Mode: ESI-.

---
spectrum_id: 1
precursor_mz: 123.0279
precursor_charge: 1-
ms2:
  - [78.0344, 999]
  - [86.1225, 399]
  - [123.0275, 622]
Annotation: Ion formula probably C6H4NO2-. The selected precursor is its M+1 isotope peak. (p = 0.74). RT 201 s. Energy setting: 35.

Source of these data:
Organism: Vibrio cholerae
Instrument: Thermo Fusion Orbitrap
Run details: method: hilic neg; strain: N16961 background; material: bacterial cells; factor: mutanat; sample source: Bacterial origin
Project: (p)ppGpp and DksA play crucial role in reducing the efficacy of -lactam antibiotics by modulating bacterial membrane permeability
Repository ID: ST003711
